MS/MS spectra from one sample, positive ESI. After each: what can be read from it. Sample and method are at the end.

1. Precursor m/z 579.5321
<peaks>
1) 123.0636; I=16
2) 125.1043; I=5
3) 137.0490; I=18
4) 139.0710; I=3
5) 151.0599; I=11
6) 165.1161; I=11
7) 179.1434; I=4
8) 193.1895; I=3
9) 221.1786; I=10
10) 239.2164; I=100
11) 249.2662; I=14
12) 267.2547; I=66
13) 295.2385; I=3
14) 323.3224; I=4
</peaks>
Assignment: The ion is C37H71O4+. This scan alone may not settle the call. Much of the strong signal is not assigned to this ion. Eluted at 63.1 min.

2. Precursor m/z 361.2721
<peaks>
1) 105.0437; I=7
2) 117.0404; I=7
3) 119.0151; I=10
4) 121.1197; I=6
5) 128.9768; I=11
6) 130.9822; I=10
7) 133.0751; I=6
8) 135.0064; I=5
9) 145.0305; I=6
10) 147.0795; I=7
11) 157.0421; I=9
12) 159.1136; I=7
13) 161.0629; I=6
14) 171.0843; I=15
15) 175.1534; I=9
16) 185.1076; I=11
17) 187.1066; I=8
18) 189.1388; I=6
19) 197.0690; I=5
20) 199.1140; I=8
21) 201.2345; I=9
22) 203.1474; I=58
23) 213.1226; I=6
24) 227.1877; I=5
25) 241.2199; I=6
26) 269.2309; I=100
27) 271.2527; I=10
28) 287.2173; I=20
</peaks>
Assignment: Tentative composition C23H37O3+. Much of the strong signal is not assigned to this ion. Eluted at 63.4 min.

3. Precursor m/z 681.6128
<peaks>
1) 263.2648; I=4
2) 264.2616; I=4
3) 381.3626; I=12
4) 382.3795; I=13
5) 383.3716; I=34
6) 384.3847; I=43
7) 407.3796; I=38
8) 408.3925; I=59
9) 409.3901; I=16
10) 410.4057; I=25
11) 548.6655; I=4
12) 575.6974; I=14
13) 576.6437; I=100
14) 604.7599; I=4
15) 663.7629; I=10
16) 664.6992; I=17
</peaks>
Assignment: Tentative composition C41H81N2O5+. This ion alone may not settle the call. Eluted at 63.5 min.

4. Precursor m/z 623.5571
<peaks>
1) 93.0696; I=14 = C7H9+
2) 95.0853; I=83 = C7H11+
3) 97.0645; I=10 = C6H9O+
4) 97.1009; I=51 = C7H13+
5) 107.0853; I=19 = C8H11+
6) 109.1010; I=64 = C8H13+
7) 111.0803; I=10 = C7H11O+
8) 111.1167; I=28 = C8H15+
9) 121.1011; I=41 = C9H13+
10) 123.1167; I=32 = C9H15+
11) 125.0961; I=10 = C8H13O+
12) 125.1325; I=6 = C9H17+
13) 135.1168; I=47 = C10H15+
14) 137.1325; I=14 = C10H17+
15) 139.1118; I=13 = C9H15O+
16) 149.1324; I=31 = C11H17+
17) 151.1482; I=10 = C11H19+
18) 153.1272; I=11 = C10H17O+
19) 163.1481; I=18 = C12H19+
20) 165.1638; I=7 = C12H21+
21) 177.1637; I=11 = C13H21+
22) 191.1793; I=9 = C14H23+
23) 247.2420; I=32 = C18H31+
24) 265.2525; I=46 = C18H33O+
25) 267.2681; I=9 = C18H35O+
26) 285.2787; I=47 = C18H37O2+
27) 339.2893; I=100 = C21H39O3+
28) 341.3047; I=62 = C21H41O3+
</peaks>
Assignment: Tentative composition C39H75O5+. Eluted at 63.5 min.

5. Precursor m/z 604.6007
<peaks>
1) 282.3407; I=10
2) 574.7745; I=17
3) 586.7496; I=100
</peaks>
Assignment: The ion is C40H78NO2+. This scan alone may not settle the call. Much of the strong signal is not assigned to this ion. Eluted at 63.6 min.

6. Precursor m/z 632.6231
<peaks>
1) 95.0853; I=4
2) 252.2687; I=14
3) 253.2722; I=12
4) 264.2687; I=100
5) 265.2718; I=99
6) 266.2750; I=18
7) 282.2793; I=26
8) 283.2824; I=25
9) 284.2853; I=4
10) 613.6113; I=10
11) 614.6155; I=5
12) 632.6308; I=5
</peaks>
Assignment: Tentative composition C42H80NO2+. What was isolated is the M+2 isotope of that ion. Eluted at 63.6 min.

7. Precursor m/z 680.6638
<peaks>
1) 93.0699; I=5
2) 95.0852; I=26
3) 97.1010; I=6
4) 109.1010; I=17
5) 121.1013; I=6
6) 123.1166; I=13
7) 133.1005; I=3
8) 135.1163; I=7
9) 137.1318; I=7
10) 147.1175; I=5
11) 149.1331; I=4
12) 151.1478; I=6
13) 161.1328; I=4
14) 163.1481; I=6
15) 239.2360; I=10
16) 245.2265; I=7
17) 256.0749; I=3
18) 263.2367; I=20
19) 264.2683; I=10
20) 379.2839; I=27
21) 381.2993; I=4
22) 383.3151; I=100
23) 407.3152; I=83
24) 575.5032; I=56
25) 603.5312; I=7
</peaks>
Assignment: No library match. Formula: undetermined. Low-mass fragments fit 163.1481 C12H19+, 151.1478 C11H19+, 137.1318 C10H17+, 135.1163 C10H15+, 123.1166 C9H15+, 121.1013 C9H13+, 109.1010 C8H13+, 97.1010 C7H13+, 95.0852 C7H11+, 93.0699 C7H9+. Eluted at 63.7 min.

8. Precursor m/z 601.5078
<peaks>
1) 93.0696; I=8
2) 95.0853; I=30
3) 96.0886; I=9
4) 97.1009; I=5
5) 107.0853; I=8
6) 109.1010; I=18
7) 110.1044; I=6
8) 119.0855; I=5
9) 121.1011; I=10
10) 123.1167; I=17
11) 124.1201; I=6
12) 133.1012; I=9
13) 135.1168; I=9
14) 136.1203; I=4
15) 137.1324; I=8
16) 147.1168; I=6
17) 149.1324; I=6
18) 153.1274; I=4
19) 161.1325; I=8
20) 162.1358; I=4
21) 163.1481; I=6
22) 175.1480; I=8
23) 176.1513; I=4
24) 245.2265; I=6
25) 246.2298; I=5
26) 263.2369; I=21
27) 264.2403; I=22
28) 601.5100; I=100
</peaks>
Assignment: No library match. Formula: undetermined. Low-mass fragments fit 163.1481 C12H19+, 161.1325 C12H17+, 153.1274 C10H17O+, 149.1324 C11H17+, 147.1168 C11H15+, 137.1324 C10H17+, 135.1168 C10H15+, 133.1012 C10H13+, 123.1167 C9H15+, 121.1011 C9H13+, 119.0855 C9H11+, 109.1010 C8H13+, 107.0853 C8H11+, 97.1009 C7H13+, 95.0853 C7H11+, 93.0696 C7H9+. Eluted at 63.8 min.

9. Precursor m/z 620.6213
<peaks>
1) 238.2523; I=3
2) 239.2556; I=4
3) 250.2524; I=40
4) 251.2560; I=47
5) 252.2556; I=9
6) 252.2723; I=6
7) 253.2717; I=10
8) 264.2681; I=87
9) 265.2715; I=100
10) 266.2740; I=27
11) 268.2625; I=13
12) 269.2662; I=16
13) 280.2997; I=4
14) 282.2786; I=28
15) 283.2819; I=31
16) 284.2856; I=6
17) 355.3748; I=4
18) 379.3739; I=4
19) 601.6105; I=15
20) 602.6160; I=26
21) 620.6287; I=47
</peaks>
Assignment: Tentative composition C41H80NO2+. What was isolated is the M+2 isotope of that ion. Eluted at 64.8 min.

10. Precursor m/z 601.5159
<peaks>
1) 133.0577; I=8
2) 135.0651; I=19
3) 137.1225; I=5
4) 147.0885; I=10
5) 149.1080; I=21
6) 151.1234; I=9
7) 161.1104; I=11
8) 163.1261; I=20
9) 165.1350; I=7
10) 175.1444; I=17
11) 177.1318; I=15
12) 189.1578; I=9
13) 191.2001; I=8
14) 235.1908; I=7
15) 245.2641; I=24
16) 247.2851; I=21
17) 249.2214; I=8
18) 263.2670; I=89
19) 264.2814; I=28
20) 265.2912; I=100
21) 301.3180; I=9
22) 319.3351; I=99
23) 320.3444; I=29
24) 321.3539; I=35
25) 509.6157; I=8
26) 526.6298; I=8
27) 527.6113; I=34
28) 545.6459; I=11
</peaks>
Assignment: Tentative composition C39H69O4+. This scan alone may not settle the call. Eluted at 64.9 min.

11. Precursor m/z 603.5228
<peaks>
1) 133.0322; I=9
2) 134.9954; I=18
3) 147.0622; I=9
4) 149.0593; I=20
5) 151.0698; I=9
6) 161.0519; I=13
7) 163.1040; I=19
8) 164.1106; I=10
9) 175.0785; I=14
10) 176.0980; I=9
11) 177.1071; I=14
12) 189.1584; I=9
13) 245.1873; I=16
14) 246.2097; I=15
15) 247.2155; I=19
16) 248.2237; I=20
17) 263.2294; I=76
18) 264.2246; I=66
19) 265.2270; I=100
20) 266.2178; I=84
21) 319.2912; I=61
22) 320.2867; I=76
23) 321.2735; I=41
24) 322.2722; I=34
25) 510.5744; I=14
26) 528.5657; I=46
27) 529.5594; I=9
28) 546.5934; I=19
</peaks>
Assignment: Tentative composition C39H69O4+. What was isolated is the M+2 isotope of that ion. Eluted at 64.9 min.

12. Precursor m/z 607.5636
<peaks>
1) 95.0852; I=44 = C7H11+
2) 97.1008; I=22 = C7H13+
3) 109.1009; I=31 = C8H13+
4) 111.1166; I=12 = C8H15+
5) 123.1166; I=19 = C9H15+
6) 125.1323; I=3 = C9H17+
7) 137.1323; I=9 = C10H17+
8) 151.1481; I=4 = C11H19+
9) 165.1635; I=2 = C12H21+
10) 179.1795; I=1
11) 249.2575; I=5 = C18H33+
12) 267.2679; I=16 = C18H35O+
13) 607.5654; I=100 = C39H75O4+ precursor
</peaks>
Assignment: The ion is C39H75O4+. Eluted at 65.1 min.

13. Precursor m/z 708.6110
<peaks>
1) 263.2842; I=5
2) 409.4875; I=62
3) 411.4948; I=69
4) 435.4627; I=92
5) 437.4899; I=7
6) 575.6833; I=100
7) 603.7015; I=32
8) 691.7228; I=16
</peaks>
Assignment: The ion is C43H82NO6+. This scan alone may not settle the call. Eluted at 65.1 min.

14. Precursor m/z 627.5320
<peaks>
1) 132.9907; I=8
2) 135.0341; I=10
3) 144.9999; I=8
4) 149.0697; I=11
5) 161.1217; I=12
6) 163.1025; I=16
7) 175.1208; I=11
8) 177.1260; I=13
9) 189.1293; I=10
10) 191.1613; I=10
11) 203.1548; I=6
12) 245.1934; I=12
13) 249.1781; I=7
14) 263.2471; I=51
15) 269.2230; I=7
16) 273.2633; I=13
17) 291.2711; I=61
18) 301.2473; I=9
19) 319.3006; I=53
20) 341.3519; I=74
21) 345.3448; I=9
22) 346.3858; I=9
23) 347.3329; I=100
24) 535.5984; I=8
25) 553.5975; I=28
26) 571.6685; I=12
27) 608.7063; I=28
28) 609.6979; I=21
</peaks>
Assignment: The ion is C41H71O4+. This scan alone may not settle the call. Much of the strong signal is not assigned to this ion. Eluted at 65.3 min.

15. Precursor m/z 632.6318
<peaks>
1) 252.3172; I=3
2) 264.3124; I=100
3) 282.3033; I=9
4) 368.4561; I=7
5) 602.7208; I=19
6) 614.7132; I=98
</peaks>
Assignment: The ion is C42H82NO2+. This scan alone may not settle the call. Much of the strong signal is not assigned to this ion. Eluted at 65.4 min.

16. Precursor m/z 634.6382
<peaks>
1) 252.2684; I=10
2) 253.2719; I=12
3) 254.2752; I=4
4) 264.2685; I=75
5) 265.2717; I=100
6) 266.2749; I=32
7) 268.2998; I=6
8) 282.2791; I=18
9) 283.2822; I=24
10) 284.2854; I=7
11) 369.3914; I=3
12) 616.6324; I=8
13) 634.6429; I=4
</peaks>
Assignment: Tentative composition C42H82NO2+. What was isolated is the M+2 isotope of that ion. Eluted at 65.5 min.

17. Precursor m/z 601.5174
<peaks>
1) 91.0538; I=8 = C7H7+
2) 93.0695; I=25 = C7H9+
3) 95.0852; I=100 = C7H11+
4) 97.1008; I=29 = C7H13+
5) 105.0696; I=7 = C8H9+
6) 107.0853; I=24 = C8H11+
7) 109.1009; I=62 = C8H13+
8) 111.0802; I=6 = C7H11O+
9) 111.1166; I=12 = C8H15+
10) 119.0853; I=10 = C9H11+
11) 121.1010; I=42 = C9H13+
12) 123.1166; I=35 = C9H15+
13) 133.1011; I=17 = C10H13+
14) 135.1167; I=40 = C10H15+
15) 137.1323; I=16 = C10H17+
16) 147.1167; I=10 = C11H15+
17) 149.1323; I=24 = C11H17+
18) 151.1480; I=9 = C11H19+
19) 153.1274; I=6 = C10H17O+
20) 161.1324; I=13 = C12H17+
21) 163.1480; I=16 = C12H19+
22) 165.1637; I=6 = C12H21+
23) 175.1479; I=11 = C13H19+
24) 245.2259; I=6 = C18H29+
25) 247.2419; I=10 = C18H31+
26) 263.2367; I=20 = C18H31O+
27) 265.2524; I=21 = C18H33O+
28) 601.5187; I=67 = C39H69O4+ precursor
</peaks>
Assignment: C39H69O4+; most likely C39H70O5 as [M+H-H2O]+. No structure assigned. Eluted at 65.9 min.

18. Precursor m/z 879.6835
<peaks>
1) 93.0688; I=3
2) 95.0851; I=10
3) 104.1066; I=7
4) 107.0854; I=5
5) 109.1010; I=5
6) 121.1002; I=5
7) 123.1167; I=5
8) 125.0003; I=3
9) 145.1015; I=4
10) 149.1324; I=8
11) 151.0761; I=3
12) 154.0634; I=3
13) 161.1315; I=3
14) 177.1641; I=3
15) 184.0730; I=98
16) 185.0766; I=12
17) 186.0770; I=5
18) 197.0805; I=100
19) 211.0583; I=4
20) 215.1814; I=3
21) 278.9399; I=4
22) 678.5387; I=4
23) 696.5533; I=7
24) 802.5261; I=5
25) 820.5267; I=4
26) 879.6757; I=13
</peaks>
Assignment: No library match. Formula: undetermined. Low-mass fragments fit 149.1324 C11H17+, 123.1167 C9H15+, 109.1010 C8H13+, 107.0854 C8H11+, 104.1066 C5H14NO+, 95.0851 C7H11+. Eluted at 66.0 min.

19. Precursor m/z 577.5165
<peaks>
1) 121.1223; I=3
2) 123.0619; I=5
3) 135.0499; I=10
4) 137.0457; I=8
5) 149.0592; I=7 = C9H9O2+
6) 151.1330; I=9
7) 163.0833; I=4
8) 165.1578; I=7
9) 221.1606; I=5
10) 237.2601; I=5
11) 239.2369; I=49 = C16H31O+
12) 247.2155; I=24
13) 265.2524; I=100 = C18H33O+
14) 266.3318; I=6
15) 303.2693; I=6 = C21H35O+
16) 313.2323; I=9
17) 321.2881; I=24
18) 503.6746; I=13
19) 558.6937; I=29
20) 559.6534; I=22
</peaks>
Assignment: Tentative composition C37H69O4+. Eluted at 66.4 min.

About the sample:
Organism: Papio anubis
Instrument: LTQ Orbitrap Velos (Thermo Scientific)
Preparation in this study: Lipid extraction from fetal left ventricle tissue; nanoACQUITY UPLC HSS T3 reverse-phase column, positive ESI, LTQ Orbitrap Velos, m/z 200-2000.
Material: fetal cardiac tissue
Project: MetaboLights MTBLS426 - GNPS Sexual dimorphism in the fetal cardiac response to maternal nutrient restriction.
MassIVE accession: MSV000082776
